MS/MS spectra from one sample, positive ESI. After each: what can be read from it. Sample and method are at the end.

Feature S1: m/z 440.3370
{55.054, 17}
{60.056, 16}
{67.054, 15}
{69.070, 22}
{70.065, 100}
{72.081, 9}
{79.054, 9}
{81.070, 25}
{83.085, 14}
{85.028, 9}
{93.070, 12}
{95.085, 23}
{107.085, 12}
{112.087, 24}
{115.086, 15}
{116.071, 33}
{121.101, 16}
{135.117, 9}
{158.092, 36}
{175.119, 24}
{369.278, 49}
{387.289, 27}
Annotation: Likely formula C25H45NO5 ([M+H]+, ion C25H46NO5+). Estimated probability 0.75. RT = 6.9 min.
Fragment ions: 55.054: C4H7+; 67.054: C5H7+; 69.070: C5H9+; 70.065: C4H8N+; 72.081: C4H10N+; 79.054: C6H7+; 81.070: C6H9+; 83.085: C6H11+; 85.028: C4H5O2+; 93.070: C7H9+; 95.085: C7H11+; 107.085: C8H11+; 116.071: C5H10NO2+; 121.101: C9H13+; 135.117: C10H15+; 369.278: C25H37O2+ (H9NO3 lost); 387.289: C25H39O3+ (2 H2O + NH3 lost)

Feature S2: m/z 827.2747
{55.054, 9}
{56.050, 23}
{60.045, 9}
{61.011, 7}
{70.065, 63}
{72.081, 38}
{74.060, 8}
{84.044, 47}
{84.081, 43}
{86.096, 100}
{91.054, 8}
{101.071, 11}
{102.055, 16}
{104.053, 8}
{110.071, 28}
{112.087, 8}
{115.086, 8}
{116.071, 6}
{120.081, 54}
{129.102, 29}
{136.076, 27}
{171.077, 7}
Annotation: Small ions: 171.077 C7H11N2O3+, 136.076 C8H10NO+, 129.102 C6H13N2O+, 120.081 C8H10N+, 116.071 C5H10NO2+, 115.086 C5H11N2O+, 112.087 C5H10N3+, 110.071 C5H8N3+, 102.055 C4H8NO2+, 101.071 C4H9N2O+, 91.054 C7H7+, 86.096 C5H12N+, 84.081 C5H10N+, 84.044 C4H6NO+, 74.060 C3H8NO+, 72.081 C4H10N+, 70.065 C4H8N+, 60.045 C2H6NO+, 56.050 C3H6N+, 55.054 C4H7+. Often a marker: 136.076 (tyrosine immonium), 120.081 (phenylalanine immonium), 110.071 (histidine immonium); isomers are possible. RT = 5.2 min

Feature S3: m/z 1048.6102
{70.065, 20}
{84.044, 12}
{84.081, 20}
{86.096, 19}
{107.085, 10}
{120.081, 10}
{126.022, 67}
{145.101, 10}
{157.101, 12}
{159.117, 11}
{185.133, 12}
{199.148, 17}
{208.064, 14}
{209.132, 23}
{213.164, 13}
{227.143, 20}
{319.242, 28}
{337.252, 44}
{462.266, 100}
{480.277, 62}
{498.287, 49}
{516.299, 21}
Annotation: Small ions: 159.117 C12H15+, 157.101 C12H13+, 145.101 C11H13+, 120.081 C8H10N+, 107.085 C8H11+, 86.096 C5H12N+, 84.081 C5H10N+, 84.044 C4H6NO+, 70.065 C4H8N+. Often a marker: 86.096 (leucine or isoleucine immonium), 84.081 (lysine or pipecolate immonium), 70.065 (proline immonium); isomers are possible. RT = 5.4 min

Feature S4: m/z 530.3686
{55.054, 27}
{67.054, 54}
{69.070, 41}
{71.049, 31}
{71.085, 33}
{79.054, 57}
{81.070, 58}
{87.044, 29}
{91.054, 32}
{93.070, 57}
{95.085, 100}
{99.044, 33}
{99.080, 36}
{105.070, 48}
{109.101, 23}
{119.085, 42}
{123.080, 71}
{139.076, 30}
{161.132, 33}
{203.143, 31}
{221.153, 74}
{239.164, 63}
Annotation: Tentative composition C28H52NO8+. The call may need more than this one scan. Estimated probability 0.70. RT = 6.7 min.
Fragment ions: 55.054: C4H7+; 67.054: C5H7+; 69.070: C5H9+; 71.049: C4H7O+; 71.085: C5H11+; 79.054: C6H7+; 81.070: C6H9+; 87.044: C4H7O2+; 91.054: C7H7+; 93.070: C7H9+; 95.085: C7H11+; 99.044: C5H7O2+; 99.080: C6H11O+; 105.070: C8H9+; 109.101: C8H13+; 119.085: C9H11+; 123.080: C8H11O+; 139.076: C8H11O2+; 161.132: C12H17+; 203.143: C14H19O+; 221.153: C14H21O2+; 239.164: C14H23O3+

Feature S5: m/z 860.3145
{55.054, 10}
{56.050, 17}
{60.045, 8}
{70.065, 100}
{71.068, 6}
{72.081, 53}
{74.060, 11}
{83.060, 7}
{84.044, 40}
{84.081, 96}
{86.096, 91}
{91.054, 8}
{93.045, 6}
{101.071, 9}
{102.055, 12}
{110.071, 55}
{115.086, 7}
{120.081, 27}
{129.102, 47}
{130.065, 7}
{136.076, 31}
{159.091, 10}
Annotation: Small ions: 159.091 C10H11N2+, 136.076 C8H10NO+, 130.065 C9H8N+, 129.102 C6H13N2O+, 120.081 C8H10N+, 115.086 C5H11N2O+, 110.071 C5H8N3+, 102.055 C4H8NO2+, 101.071 C4H9N2O+, 93.045 C5H5N2+, 91.054 C7H7+, 86.096 C5H12N+, 84.081 C5H10N+, 84.044 C4H6NO+, 83.060 C4H7N2+, 74.060 C3H8NO+, 72.081 C4H10N+, 70.065 C4H8N+, 60.045 C2H6NO+, 56.050 C3H6N+, 55.054 C4H7+. Often a marker: 136.076 (tyrosine immonium), 120.081 (phenylalanine immonium), 110.071 (histidine immonium); isomers are possible. RT = 5.0 min

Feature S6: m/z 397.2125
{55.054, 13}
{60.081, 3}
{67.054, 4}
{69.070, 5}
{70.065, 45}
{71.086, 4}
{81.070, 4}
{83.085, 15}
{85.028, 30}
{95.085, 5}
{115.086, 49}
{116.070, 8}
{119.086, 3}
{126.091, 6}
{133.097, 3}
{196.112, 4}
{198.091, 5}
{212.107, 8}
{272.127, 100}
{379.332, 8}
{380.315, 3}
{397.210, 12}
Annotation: Tentative composition C23H29N2O4+. Estimated probability 0.75. RT = 6.8 min.
Fragment ions: 55.054: C4H7+; 67.054: C5H7+; 69.070: C5H9+; 70.065: C4H8N+; 81.070: C6H9+; 83.085: C6H11+; 85.028: C4H5O2+; 95.085: C7H11+; 115.086: C5H11N2O+; 116.070: C5H10NO2+; 126.091: C7H12NO+; 198.091: C13H12NO+; 212.107: C14H14NO+; 272.127: C16H18NO3+; 397.210: C23H29N2O4+ (precursor)

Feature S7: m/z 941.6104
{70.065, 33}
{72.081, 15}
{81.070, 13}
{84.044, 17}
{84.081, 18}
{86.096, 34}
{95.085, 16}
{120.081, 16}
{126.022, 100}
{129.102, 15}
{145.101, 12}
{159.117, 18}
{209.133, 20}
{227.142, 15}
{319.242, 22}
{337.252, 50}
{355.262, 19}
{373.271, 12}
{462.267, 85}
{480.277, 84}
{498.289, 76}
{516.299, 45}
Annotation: Small ions: 159.117 C12H15+, 145.101 C11H13+, 129.102 C6H13N2O+, 120.081 C8H10N+, 95.085 C7H11+, 86.096 C5H12N+, 84.081 C5H10N+, 84.044 C4H6NO+, 81.070 C6H9+, 72.081 C4H10N+, 70.065 C4H8N+. Often a marker: 120.081 (phenylalanine immonium), 86.096 (leucine or isoleucine immonium), 84.081 (lysine or pipecolate immonium); isomers are possible. RT = 6.1 min

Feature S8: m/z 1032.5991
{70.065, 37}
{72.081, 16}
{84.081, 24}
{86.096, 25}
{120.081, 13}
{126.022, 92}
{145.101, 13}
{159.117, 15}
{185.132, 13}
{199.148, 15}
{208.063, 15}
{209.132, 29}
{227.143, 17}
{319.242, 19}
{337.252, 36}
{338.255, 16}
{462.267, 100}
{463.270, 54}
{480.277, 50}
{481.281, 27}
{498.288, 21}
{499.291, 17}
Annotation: Small ions: 159.117 C12H15+, 145.101 C11H13+, 120.081 C8H10N+, 86.096 C5H12N+, 84.081 C5H10N+, 72.081 C4H10N+, 70.065 C4H8N+. Often a marker: 86.096 (leucine or isoleucine immonium), 84.081 (lysine or pipecolate immonium), 70.065 (proline immonium); isomers are possible. RT = 5.4 min

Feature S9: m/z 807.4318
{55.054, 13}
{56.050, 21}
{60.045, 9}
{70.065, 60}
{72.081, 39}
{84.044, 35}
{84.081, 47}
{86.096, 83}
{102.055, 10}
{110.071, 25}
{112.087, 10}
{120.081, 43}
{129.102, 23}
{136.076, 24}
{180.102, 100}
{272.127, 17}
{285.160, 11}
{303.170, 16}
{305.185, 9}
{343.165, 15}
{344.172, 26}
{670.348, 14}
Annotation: Small ions: 136.076 C8H10NO+, 129.102 C6H13N2O+, 120.081 C8H10N+, 112.087 C5H10N3+, 110.071 C5H8N3+, 102.055 C4H8NO2+, 86.096 C5H12N+, 84.081 C5H10N+, 84.044 C4H6NO+, 72.081 C4H10N+, 70.065 C4H8N+, 60.045 C2H6NO+, 56.050 C3H6N+, 55.054 C4H7+. Often a marker: 136.076 (tyrosine immonium), 120.081 (phenylalanine immonium), 110.071 (histidine immonium); isomers are possible. RT = 5.2 min

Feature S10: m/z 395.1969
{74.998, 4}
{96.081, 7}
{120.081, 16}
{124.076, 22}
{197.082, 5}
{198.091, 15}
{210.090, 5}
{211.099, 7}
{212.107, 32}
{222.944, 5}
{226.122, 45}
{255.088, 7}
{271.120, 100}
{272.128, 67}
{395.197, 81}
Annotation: Formula candidates: C23H27N2O4+ (81% of fragment height). If right, neutral C23H26N2O4, [M+H]+. Under C23H27N2O4+: fragments: 272.128 C16H18NO3+, 226.122 C15H16NO+, 212.107 C14H14NO+, 198.091 C13H12NO+, 124.076 C7H10NO+, 120.081 C8H10N+, 96.081 C6H10N+. RT = 9.0 min

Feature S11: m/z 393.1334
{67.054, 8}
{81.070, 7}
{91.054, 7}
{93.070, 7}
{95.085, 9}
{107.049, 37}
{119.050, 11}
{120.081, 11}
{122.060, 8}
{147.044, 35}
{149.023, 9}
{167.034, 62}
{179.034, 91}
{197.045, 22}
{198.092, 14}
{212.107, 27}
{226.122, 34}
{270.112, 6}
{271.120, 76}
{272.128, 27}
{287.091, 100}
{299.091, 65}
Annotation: Small ions: 122.060 C7H8NO+, 120.081 C8H10N+, 107.049 C7H7O+, 95.085 C7H11+, 93.070 C7H9+, 91.054 C7H7+, 81.070 C6H9+, 67.054 C5H7+. RT = 5.4 min

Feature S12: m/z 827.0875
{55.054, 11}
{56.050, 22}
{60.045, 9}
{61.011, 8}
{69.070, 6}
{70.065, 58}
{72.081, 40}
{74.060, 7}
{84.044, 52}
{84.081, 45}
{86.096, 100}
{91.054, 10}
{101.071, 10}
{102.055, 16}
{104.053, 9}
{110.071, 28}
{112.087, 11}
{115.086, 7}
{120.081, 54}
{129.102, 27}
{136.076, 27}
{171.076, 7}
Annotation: Small ions: 171.076 C7H11N2O3+, 136.076 C8H10NO+, 129.102 C6H13N2O+, 120.081 C8H10N+, 115.086 C5H11N2O+, 112.087 C5H10N3+, 110.071 C5H8N3+, 102.055 C4H8NO2+, 101.071 C4H9N2O+, 91.054 C7H7+, 86.096 C5H12N+, 84.081 C5H10N+, 84.044 C4H6NO+, 74.060 C3H8NO+, 72.081 C4H10N+, 70.065 C4H8N+, 69.070 C5H9+, 60.045 C2H6NO+, 56.050 C3H6N+, 55.054 C4H7+. Often a marker: 136.076 (tyrosine immonium), 120.081 (phenylalanine immonium), 110.071 (histidine immonium); isomers are possible. RT = 5.3 min

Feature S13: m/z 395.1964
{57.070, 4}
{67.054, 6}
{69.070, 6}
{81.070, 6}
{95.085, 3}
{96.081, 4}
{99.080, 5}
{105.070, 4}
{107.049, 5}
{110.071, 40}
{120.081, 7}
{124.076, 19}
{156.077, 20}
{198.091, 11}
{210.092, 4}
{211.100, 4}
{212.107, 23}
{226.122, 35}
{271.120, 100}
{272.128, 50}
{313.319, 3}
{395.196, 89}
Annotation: Likely formula C23H26N2O4 ([M+H]+, ion C23H27N2O4+). Estimated probability 0.76. RT = 7.0 min.
Fragment ions: 67.054: C5H7+; 69.070: C5H9+; 81.070: C6H9+; 99.080: C6H11O+; 107.049: C7H7O+; 120.081: C8H10N+; 124.076: C7H10NO+; 198.091: C13H12NO+; 212.107: C14H14NO+; 226.122: C15H16NO+; 271.120: C16H17NO3+•; 272.128: C16H18NO3+; 395.196: C23H27N2O4+ (precursor)

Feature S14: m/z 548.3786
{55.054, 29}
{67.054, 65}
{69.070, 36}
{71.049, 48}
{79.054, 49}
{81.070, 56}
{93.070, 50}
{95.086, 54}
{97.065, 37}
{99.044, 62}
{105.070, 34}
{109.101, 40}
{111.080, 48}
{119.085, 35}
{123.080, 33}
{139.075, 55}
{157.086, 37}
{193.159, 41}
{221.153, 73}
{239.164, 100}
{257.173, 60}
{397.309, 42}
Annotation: Formula candidates: C28H54NO9+ (95% of fragment height). Under C28H54NO9+: fragment formulas: 397.309 C27H41O2+, 239.164 C14H23O3+, 221.153 C14H21O2+, 193.159 C13H21O+, 157.086 C8H13O3+, 139.075 C8H11O2+, 123.080 C8H11O+, 119.085 C9H11+, 111.080 C7H11O+, 109.101 C8H13+, 105.070 C8H9+, 99.044 C5H7O2+, 97.065 C6H9O+, 95.086 C7H11+, 93.070 C7H9+, 81.070 C6H9+, 79.054 C6H7+, 71.049 C4H7O+, 69.070 C5H9+, 67.054 C5H7+, 55.054 C4H7+. RT = 6.2 min

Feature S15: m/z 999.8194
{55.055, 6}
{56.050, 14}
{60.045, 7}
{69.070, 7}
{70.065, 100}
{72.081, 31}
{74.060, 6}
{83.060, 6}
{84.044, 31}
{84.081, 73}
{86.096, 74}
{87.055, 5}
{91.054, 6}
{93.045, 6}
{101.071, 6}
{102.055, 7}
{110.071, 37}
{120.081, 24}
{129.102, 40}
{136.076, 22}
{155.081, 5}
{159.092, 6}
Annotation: Small ions: 159.092 C10H11N2+, 155.081 C7H11N2O2+, 136.076 C8H10NO+, 129.102 C6H13N2O+, 120.081 C8H10N+, 110.071 C5H8N3+, 102.055 C4H8NO2+, 101.071 C4H9N2O+, 93.045 C5H5N2+, 91.054 C7H7+, 87.055 C3H7N2O+, 86.096 C5H12N+, 84.081 C5H10N+, 84.044 C4H6NO+, 83.060 C4H7N2+, 74.060 C3H8NO+, 72.081 C4H10N+, 70.065 C4H8N+, 69.070 C5H9+, 60.045 C2H6NO+, 56.050 C3H6N+, 55.055 C4H7+. Often a marker: 136.076 (tyrosine immonium), 120.081 (phenylalanine immonium), 110.071 (histidine immonium); isomers are possible. RT = 5.0 min

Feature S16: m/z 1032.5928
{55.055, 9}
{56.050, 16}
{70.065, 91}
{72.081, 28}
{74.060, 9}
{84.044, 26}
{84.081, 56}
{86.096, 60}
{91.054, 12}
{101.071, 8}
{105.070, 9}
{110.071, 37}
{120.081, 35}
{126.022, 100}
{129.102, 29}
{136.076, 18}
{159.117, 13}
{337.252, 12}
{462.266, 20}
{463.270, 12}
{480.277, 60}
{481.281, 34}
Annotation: The ion is C52H91N2O14S2+. The selected precursor is its M+1 isotope peak. Estimated probability 0.98. RT = 5.0 min

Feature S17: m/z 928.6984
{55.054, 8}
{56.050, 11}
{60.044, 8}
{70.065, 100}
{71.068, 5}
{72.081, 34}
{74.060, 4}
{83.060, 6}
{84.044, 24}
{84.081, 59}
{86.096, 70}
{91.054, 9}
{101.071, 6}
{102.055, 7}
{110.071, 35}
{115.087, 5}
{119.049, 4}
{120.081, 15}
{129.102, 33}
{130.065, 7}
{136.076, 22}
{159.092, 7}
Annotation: Small ions: 159.092 C10H11N2+, 136.076 C8H10NO+, 130.065 C9H8N+, 129.102 C6H13N2O+, 120.081 C8H10N+, 115.087 C5H11N2O+, 110.071 C5H8N3+, 102.055 C4H8NO2+, 101.071 C4H9N2O+, 91.054 C7H7+, 86.096 C5H12N+, 84.081 C5H10N+, 84.044 C4H6NO+, 83.060 C4H7N2+, 72.081 C4H10N+, 70.065 C4H8N+, 60.044 C2H6NO+, 56.050 C3H6N+, 55.054 C4H7+. Often a marker: 136.076 (tyrosine immonium), 120.081 (phenylalanine immonium), 110.071 (histidine immonium); isomers are possible. RT = 5.0 min

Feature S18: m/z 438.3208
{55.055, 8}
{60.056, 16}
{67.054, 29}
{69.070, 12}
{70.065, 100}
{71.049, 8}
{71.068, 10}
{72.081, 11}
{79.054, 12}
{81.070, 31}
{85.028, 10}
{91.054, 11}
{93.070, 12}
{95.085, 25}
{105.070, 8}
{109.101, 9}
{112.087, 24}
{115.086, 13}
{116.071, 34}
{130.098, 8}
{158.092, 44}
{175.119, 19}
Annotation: Tentative composition C25H44NO5+. Estimated probability 0.87. RT = 6.6 min.
Fragment ions: 55.055: C4H7+; 67.054: C5H7+; 69.070: C5H9+; 70.065: C4H8N+; 71.049: C4H7O+; 72.081: C4H10N+; 79.054: C6H7+; 81.070: C6H9+; 85.028: C4H5O2+; 91.054: C7H7+; 93.070: C7H9+; 95.085: C7H11+; 105.070: C8H9+; 109.101: C8H13+; 116.071: C5H10NO2+

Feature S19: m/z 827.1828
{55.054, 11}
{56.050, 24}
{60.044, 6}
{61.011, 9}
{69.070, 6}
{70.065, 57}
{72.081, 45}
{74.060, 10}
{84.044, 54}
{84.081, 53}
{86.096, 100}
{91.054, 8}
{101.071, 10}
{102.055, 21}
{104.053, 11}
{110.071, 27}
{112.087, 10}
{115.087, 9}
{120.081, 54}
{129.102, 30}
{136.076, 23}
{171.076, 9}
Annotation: Small ions: 171.076 C7H11N2O3+, 136.076 C8H10NO+, 129.102 C6H13N2O+, 120.081 C8H10N+, 115.087 C5H11N2O+, 112.087 C5H10N3+, 110.071 C5H8N3+, 102.055 C4H8NO2+, 101.071 C4H9N2O+, 91.054 C7H7+, 86.096 C5H12N+, 84.081 C5H10N+, 84.044 C4H6NO+, 74.060 C3H8NO+, 72.081 C4H10N+, 70.065 C4H8N+, 69.070 C5H9+, 60.044 C2H6NO+, 56.050 C3H6N+, 55.054 C4H7+. Often a marker: 136.076 (tyrosine immonium), 120.081 (phenylalanine immonium), 110.071 (histidine immonium); isomers are possible. RT = 5.2 min

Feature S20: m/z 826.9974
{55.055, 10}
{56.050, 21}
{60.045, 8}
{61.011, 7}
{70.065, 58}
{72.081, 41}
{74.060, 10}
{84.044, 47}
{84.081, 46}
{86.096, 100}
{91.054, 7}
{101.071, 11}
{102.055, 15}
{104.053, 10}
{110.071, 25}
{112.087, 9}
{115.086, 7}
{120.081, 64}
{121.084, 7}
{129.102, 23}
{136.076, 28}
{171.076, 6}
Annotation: Small ions: 171.076 C7H11N2O3+, 136.076 C8H10NO+, 129.102 C6H13N2O+, 120.081 C8H10N+, 115.086 C5H11N2O+, 112.087 C5H10N3+, 110.071 C5H8N3+, 102.055 C4H8NO2+, 101.071 C4H9N2O+, 91.054 C7H7+, 86.096 C5H12N+, 84.081 C5H10N+, 84.044 C4H6NO+, 74.060 C3H8NO+, 72.081 C4H10N+, 70.065 C4H8N+, 60.045 C2H6NO+, 56.050 C3H6N+, 55.055 C4H7+. Often a marker: 136.076 (tyrosine immonium), 120.081 (phenylalanine immonium), 110.071 (histidine immonium); isomers are possible. RT = 5.2 min

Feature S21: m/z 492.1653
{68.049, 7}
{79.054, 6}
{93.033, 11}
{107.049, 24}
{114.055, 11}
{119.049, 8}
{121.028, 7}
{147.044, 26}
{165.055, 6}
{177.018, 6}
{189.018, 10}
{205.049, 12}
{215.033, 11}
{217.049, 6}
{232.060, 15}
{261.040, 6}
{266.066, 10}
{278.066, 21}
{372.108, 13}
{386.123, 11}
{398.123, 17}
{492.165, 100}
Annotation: Likely formula C27H25NO8 ([M+H]+, ion C27H26NO8+). Estimated probability 0.76. RT = 5.0 min.
Fragment ions: 68.049: C4H6N+; 79.054: C6H7+; 93.033: C6H5O+; 107.049: C7H7O+; 114.055: C5H8NO2+; 119.049: C8H7O+; 121.028: C7H5O2+; 147.044: C9H7O2+; 165.055: C9H9O3+; 177.018: C9H5O4+; 205.049: C11H9O4+; 215.033: C12H7O4+; 217.049: C12H9O4+; 232.060: C12H10NO4+; 261.040: C13H9O6+; 266.066: C12H12NO6+; 278.066: C13H12NO6+; 372.108: C19H18NO7+; 386.123: C20H20NO7+; 398.123: C21H20NO7+ (C6H6O lost); 492.165: C27H26NO8+ (precursor)

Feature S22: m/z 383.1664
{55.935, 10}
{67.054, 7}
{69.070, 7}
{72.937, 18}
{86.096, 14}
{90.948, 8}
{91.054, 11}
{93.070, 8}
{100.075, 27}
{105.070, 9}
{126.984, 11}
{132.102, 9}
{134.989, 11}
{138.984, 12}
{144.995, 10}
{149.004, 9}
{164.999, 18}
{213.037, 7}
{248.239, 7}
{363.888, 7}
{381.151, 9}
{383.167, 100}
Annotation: Small ions: 132.102 C6H14NO2+, 105.070 C8H9+, 100.075 C5H10NO+, 93.070 C7H9+, 91.054 C7H7+, 86.096 C5H12N+, 69.070 C5H9+, 67.054 C5H7+. Often a marker: 91.054 (benzyl or tropylium), 86.096 (leucine or isoleucine immonium); isomers are possible. RT = 8.4 min

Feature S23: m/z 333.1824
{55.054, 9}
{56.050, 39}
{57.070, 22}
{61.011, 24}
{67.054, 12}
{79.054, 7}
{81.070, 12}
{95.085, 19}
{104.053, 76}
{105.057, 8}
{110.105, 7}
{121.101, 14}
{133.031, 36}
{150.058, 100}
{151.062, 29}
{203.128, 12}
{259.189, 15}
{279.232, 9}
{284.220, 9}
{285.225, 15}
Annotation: The ion is C18H30KO3+. This ion alone may not settle the call. Some main peaks are unassigned, so the spectrum may be mixed. RT = 7.5 min

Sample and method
Sample origin: Mus musculus
Instrument: Q Exactive
Study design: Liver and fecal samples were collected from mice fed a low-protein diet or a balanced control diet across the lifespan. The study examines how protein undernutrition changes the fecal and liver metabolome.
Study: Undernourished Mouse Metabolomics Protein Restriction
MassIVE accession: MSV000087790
